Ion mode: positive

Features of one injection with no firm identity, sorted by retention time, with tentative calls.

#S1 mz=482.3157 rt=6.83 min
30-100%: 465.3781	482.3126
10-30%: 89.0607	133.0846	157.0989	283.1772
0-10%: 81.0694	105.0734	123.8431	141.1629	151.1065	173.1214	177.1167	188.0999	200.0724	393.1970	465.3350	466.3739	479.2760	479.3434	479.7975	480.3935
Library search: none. No formula scored well. By mass alone: 141.1629 C10H21+, 81.0694 C6H9+.

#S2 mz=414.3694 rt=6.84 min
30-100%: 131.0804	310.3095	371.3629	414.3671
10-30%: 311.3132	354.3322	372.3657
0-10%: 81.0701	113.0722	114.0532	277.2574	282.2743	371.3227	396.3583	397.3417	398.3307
Ion formula C23H48N3O3+; adduct and structure open. A better scan would help confirm this. Confidence 0.94.
Ranked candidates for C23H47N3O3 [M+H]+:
- N-[2-[carbamoyl(2-hydroxyethyl)amino]ethyl]octadecanamide, CCCCCCCCCCCCCCCCCC(=O)NCCN(CCO)C(N)=O, p=0.11
- not listed, p=0.89
Peaks:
- 414.3671 precursor
- 397.3417 C23H45N2O3+ (NH3 lost)
- 396.3583 C23H46N3O2+ (H2O lost)
- 371.3629 C22H47N2O2+ (HNCO lost)
- 310.3095 C20H40NO+ (C3H8N2O2 lost)
- 131.0804 C5H11N2O2+
- 81.0701 C6H9+

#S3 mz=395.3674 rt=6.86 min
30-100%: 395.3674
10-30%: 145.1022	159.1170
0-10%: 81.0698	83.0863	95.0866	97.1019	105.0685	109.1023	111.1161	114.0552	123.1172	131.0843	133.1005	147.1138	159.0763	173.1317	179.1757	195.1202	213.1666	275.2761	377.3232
Ion formula C29H47+; adduct and structure open.

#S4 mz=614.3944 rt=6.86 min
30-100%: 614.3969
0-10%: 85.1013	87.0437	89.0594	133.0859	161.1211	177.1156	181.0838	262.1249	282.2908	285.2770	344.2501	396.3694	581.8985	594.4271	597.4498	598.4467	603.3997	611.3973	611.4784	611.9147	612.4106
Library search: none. No formula scored well. By mass alone: 133.0859 C6H13O3+, 89.0594 C4H9O2+, 87.0437 C4H7O2+, 85.1013 C6H13+.

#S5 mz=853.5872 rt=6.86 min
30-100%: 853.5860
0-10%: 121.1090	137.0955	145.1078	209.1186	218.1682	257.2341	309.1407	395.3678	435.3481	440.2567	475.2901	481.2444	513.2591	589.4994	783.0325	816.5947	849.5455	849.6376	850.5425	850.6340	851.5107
Tentative composition C42H86NaO15+. Another ion of the same compound would help confirm this.

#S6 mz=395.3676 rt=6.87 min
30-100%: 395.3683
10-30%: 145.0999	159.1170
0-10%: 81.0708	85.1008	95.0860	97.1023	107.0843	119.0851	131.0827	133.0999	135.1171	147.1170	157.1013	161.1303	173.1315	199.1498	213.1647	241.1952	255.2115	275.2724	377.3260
Ion formula C29H47+; adduct and structure open. A better scan would help confirm this.

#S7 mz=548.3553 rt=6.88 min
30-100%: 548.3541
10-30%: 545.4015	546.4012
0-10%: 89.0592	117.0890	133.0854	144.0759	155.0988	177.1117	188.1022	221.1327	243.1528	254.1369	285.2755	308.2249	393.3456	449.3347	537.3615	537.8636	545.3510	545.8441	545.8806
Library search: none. No formula scored well. By mass alone: 144.0759 C5H10N3O2+, 89.0592 C4H9O2+.

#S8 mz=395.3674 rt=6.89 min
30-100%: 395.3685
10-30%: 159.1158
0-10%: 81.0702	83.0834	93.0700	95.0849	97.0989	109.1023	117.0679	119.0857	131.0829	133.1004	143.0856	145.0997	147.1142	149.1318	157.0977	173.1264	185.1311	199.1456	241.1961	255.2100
Ion formula C29H47+; adduct and structure open. A better scan would help confirm this.

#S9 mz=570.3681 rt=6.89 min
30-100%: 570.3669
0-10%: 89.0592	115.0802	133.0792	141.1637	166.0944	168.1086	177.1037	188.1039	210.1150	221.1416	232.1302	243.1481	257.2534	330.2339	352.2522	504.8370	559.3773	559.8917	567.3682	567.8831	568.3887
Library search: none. No formula scored well. By mass alone: 141.1637 C10H21+, 89.0592 C4H9O2+.

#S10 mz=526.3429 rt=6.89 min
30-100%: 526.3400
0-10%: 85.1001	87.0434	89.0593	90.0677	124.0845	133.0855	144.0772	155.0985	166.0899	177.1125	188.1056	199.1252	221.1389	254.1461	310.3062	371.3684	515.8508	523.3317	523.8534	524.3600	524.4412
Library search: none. No formula scored well. By mass alone: 133.0855 C6H13O3+, 89.0593 C4H9O2+, 87.0434 C4H7O2+.

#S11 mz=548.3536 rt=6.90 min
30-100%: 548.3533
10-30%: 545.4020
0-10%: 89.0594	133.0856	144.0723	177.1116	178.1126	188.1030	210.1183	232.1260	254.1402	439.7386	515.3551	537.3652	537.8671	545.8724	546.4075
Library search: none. No formula scored well. By mass alone: 133.0856 C6H13O3+, 89.0594 C4H9O2+.

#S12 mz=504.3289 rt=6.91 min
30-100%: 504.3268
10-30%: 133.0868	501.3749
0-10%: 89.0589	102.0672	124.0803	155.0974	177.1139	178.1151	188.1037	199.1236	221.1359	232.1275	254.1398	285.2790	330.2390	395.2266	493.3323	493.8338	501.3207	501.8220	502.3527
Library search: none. No formula scored well. By mass alone: 89.0589 C4H9O2+.

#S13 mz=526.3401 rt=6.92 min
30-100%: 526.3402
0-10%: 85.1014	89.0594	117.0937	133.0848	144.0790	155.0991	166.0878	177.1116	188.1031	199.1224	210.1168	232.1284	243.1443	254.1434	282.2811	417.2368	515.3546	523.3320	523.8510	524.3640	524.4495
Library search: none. No formula scored well. By mass alone: 89.0594 C4H9O2+, 85.1014 C6H13+.

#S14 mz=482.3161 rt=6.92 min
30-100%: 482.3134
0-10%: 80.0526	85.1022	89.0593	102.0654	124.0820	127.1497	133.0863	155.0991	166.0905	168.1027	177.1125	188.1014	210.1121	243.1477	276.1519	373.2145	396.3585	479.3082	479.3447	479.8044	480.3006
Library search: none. No formula scored well. By mass alone: 133.0863 C6H13O3+, 102.0654 C3H8N3O+, 89.0593 C4H9O2+.

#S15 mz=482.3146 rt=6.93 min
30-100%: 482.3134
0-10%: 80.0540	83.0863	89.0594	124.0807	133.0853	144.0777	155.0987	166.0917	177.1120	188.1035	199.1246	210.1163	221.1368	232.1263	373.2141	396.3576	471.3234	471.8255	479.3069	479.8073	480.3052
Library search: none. No formula scored well. By mass alone: 89.0594 C4H9O2+.

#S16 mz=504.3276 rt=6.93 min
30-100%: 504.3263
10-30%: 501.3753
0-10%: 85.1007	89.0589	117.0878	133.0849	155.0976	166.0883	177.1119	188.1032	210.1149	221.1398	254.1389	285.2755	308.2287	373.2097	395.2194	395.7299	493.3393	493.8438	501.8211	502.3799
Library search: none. No formula scored well. By mass alone: 89.0589 C4H9O2+, 85.1007 C6H13+.

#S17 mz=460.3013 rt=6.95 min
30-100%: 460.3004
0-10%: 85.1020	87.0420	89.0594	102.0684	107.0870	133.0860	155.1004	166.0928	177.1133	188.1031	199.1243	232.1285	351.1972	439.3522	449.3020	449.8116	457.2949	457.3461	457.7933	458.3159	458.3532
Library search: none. No formula scored well. By mass alone: 133.0860 C6H13O3+, 89.0594 C4H9O2+.

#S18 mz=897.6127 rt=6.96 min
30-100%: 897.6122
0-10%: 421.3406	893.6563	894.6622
Tentative composition C44H90NaO16+. Another ion of the same compound would help confirm this.

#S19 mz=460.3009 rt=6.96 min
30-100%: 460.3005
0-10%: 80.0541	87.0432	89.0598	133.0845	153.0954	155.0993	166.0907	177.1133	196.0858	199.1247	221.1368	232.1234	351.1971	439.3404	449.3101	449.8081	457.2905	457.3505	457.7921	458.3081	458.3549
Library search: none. No formula scored well. By mass alone: 89.0598 C4H9O2+, 87.0432 C4H7O2+.

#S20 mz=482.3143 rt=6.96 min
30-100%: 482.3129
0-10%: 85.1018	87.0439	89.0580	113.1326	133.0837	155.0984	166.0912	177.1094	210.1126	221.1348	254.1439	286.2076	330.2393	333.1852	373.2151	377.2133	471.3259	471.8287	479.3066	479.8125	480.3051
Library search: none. No formula scored well. By mass alone: 113.1326 C8H17+, 87.0439 C4H7O2+.

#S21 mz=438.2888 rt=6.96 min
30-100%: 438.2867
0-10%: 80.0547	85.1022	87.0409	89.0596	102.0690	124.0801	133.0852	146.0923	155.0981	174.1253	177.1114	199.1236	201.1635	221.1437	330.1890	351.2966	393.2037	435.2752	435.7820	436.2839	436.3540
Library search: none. No formula scored well. By mass alone: 146.0923 C5H12N3O2+, 89.0596 C4H9O2+.

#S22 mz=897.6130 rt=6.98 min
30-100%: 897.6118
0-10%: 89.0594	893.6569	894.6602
Tentative composition C44H90NaO16+. Another ion of the same compound would help confirm this.
